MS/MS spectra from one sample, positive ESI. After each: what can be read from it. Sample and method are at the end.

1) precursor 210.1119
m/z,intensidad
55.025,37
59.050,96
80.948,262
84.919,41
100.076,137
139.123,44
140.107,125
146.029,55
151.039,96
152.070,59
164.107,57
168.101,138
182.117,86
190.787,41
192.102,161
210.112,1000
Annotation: The ion is C11H16NO3+. Retention 128 s.
Peak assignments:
  m/z 59.050 C3H7O+
  m/z 100.076 C5H10NO+
  m/z 140.107 C8H14NO+ (loss of C3H2O2)
  m/z 151.039 C8H7O3+ (loss of C3H9N)
  m/z 152.070 C8H10NO2+ (loss of C3H6O)
  m/z 164.107 C10H14NO+ (loss of CH2O2)
  m/z 168.101 C9H14NO2+ (loss of C2H2O)
  m/z 182.117 C10H16NO2+ (loss of CO)
  m/z 192.102 C11H14NO2+ (loss of H2O)
  m/z 210.112 precursor

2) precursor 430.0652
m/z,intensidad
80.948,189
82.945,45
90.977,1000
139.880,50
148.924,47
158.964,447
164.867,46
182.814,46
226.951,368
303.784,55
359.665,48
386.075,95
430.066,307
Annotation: The ion is C19H18ClNNaO7+. Another ion of the same compound would help confirm this. Some main peaks are unassigned, so the spectrum may be mixed. Retention 196 s.

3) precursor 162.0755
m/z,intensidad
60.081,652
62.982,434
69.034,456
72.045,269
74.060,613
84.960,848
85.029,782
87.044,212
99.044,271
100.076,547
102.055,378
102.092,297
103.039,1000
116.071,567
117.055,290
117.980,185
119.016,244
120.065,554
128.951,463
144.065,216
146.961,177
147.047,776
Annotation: Ion C6H12NO4+, likely [M+H]+ of C6H11NO4; structure open. Retention 21 s.
Peak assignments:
  m/z 60.081 C3H10N+
  m/z 69.034 C4H5O+ (loss of C2H7NO3)
  m/z 72.045 C3H6NO+ (loss of C3H6O3)
  m/z 74.060 C3H8NO+ (loss of C3H4O3)
  m/z 85.029 C4H5O2+ (loss of C2H7NO2)
  m/z 87.044 C4H7O2+ (loss of C2H5NO2)
  m/z 99.044 C5H7O2+ (loss of CH5NO2)
  m/z 100.076 C5H10NO+ (loss of CH2O3)
  m/z 102.055 C4H8NO2+ (loss of C2H4O2)
  m/z 103.039 C4H7O3+ (loss of C2H5NO)
  m/z 116.071 C5H10NO2+ (loss of CH2O2)
  m/z 117.055 C5H9O3+ (loss of CH3NO)
  m/z 120.065 C4H10NO3+ (loss of C2H2O)
  m/z 144.065 C6H10NO3+ (loss of H2O)

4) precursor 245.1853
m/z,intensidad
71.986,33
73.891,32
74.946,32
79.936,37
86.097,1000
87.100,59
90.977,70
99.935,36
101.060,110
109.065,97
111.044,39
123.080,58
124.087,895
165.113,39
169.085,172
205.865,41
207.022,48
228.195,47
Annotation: Likely Leucylleucine, CC(C)CC(N)C(=O)NC(CC(C)C)C(=O)O or a close isomer (C12H24N2O3, [M+H]+). Class: Carboxylic acids and derivatives. Retention 138 s.
Ranked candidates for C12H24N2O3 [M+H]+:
  Leucylleucine, CC(C)CC(N)C(=O)NC(CC(C)C)C(=O)O, p=0.50
  H-Leu-Ile-OH, CCC(C)C(NC(=O)C(N)CC(C)C)C(=O)O, p=0.05
  H-Ile-Leu-OH, CCC(C)C(N)C(=O)NC(CC(C)C)C(=O)O, p=0.04
  Isoleucylisoleucine, CCC(C)C(N)C(=O)NC(C(=O)O)C(C)CC, p=0.03
  not listed, p=0.38
Peak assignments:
  m/z 86.097 C5H12N+
  m/z 101.060 C5H9O2+
  m/z 109.065 C7H9O+
  m/z 123.080 C8H11O+

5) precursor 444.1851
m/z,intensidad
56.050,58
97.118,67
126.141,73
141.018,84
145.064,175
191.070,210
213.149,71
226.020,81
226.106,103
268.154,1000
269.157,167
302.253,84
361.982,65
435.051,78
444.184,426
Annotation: [M+H]+ of C20H29NO10; a weak lead is CC(C)NCC(COc1ccc(CC(=O)O)cc1)OC1OC(C(=O)O)C(O)C(O)C1O or something close to it. Class: Organooxygen compounds. Retention 124 s.
Ranked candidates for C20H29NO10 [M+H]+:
  CC(C)NCC(COc1ccc(CC(=O)O)cc1)OC1OC(C(=O)O)C(O)C(O)C1O, p=0.67
  CC(C)NCC(O)COc1ccc(CC(=O)OC2OC(C(=O)O)C(O)C(O)C2O)cc1 (in silico), p=0.03
  not listed, p=0.30
Peak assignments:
  m/z 56.050 C3H6N+
  m/z 141.018 C6H5O4+
  m/z 145.064 C10H9O+
  m/z 191.070 C11H11O3+
  m/z 213.149 C12H21O3+
  m/z 226.020 C5H8NO9+
  m/z 226.106 C11H16NO4+
  m/z 268.154 C14H22NO4+
  m/z 444.184 precursor

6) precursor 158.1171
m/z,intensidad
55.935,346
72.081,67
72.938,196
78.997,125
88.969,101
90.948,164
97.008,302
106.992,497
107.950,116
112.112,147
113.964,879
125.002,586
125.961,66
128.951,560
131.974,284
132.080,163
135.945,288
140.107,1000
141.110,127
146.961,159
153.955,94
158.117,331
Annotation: The ion is C8H16NO2+. Some main peaks are unassigned, so the spectrum may be mixed. Retention 58 s.

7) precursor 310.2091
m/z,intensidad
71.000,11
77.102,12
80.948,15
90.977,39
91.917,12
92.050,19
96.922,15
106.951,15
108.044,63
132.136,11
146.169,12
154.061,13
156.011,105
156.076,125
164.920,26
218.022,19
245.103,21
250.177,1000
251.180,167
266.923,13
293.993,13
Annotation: Fragments with one fitting formula: 108.044 C6H6NO+. Retention 197 s.

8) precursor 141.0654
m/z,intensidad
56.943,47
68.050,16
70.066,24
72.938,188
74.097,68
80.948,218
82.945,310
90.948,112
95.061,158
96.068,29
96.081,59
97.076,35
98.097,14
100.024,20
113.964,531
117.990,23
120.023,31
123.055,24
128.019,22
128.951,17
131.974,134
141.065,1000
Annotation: Best ion formula, uncertain: C6H9N2O2+. Some main peaks are unassigned, so the spectrum may be mixed. Retention 17 s.

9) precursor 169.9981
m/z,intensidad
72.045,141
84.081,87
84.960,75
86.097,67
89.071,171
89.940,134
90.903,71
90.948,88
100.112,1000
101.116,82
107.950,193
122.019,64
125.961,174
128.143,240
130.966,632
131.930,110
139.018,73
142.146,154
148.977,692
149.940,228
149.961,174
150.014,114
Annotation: No confident match or formula. Retention 69 s.

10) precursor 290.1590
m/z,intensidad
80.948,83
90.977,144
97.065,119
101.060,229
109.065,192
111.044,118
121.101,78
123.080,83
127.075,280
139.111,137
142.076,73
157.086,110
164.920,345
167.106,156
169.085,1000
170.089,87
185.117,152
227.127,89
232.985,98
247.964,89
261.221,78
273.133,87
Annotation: Ion C13H24NO6+, likely [M+NH4]+ of C13H20O6; structure open. Retention 144 s.
Ranked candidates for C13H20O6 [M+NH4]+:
  6,8-dioxotridecanedioic acid, O=C(O)CCCCC(=O)CC(=O)CCCCC(=O)O, p=0.05
  CCC1CC(=O)OC(C)CC(=O)OC(C)CC(=O)O1, p=0.03
  CC(C)(CC(=O)CC(=O)CC(C)(C)C(=O)O)C(=O)O (in silico), p=0.03
  not listed, p=0.89
Peak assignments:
  m/z 97.065 C6H9O+
  m/z 101.060 C5H9O2+
  m/z 109.065 C7H9O+
  m/z 111.044 C6H7O2+
  m/z 121.101 C9H13+
  m/z 123.080 C8H11O+
  m/z 127.075 C7H11O2+
  m/z 139.111 C9H15O+
  m/z 157.086 C8H13O3+
  m/z 167.106 C10H15O2+
  m/z 169.085 C9H13O3+
  m/z 185.117 C10H17O3+
  m/z 227.127 C12H19O4+ (loss of CH5NO2)
  m/z 273.133 C13H21O6+ (loss of NH3)

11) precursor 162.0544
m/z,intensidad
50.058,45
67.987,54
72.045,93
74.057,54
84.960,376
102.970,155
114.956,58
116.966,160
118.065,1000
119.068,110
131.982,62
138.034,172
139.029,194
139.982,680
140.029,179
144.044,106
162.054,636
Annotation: [M+H]+ of C9H7NO2; a weak lead is Indole-3-carboxylic acid, O=C(O)c1c[nH]c2ccccc12 or something close to it. Some main peaks are unassigned, so the spectrum may be mixed. Retention 148 s.

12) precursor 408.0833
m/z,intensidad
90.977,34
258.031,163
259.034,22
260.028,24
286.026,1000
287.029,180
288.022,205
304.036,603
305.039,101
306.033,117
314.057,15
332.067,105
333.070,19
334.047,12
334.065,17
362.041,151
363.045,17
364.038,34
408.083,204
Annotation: [M+H]+ of C19H18ClNO7; best candidate, uncertain: CCOC(=O)c1c(COCC(=O)O)nc(C)c(C(=O)O)c1-c1ccccc1Cl. Class: Benzene and substituted derivatives. Retention 196 s.
Ranked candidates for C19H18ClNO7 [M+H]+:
  CCOC(=O)c1c(COCC(=O)O)nc(C)c(C(=O)O)c1-c1ccccc1Cl, p=0.68
  CCOC(=O)c1c(C)nc(CO)c(C(=O)OCC(=O)O)c1-c1ccccc1Cl (in silico), p=0.03
  not listed, p=0.29
Peak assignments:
  m/z 258.031 C14H9ClNO2+
  m/z 286.026 C15H9ClNO3+
  m/z 304.036 C15H11ClNO4+
  m/z 362.041 C17H13ClNO6+ (loss of C2H6O)
  m/z 408.083 precursor

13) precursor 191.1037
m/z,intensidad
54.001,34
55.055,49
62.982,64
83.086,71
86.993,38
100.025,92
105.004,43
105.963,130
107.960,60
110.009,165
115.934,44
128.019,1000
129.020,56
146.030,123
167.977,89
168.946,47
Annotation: The ion is C10H16NaO2+. Another ion of the same compound would help confirm this. Some main peaks are unassigned, so the spectrum may be mixed. Retention 162 s.

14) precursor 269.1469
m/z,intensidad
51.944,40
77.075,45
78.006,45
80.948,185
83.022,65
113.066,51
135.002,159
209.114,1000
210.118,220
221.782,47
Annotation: Best ion formula, uncertain: C12H18N6Na+. Another ion of the same compound would help confirm this. Some main peaks are unassigned, so the spectrum may be mixed. Retention 185 s.

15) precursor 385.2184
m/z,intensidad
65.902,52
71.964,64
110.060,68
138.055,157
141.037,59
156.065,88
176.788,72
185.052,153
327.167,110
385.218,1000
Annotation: Best ion formula, uncertain: C18H34NaO7+. Another ion of the same compound would help confirm this. Retention 183 s.

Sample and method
Organism: Homo sapiens
Mass spectrometer: Q Exactive
Sample: material: blood plasma
Data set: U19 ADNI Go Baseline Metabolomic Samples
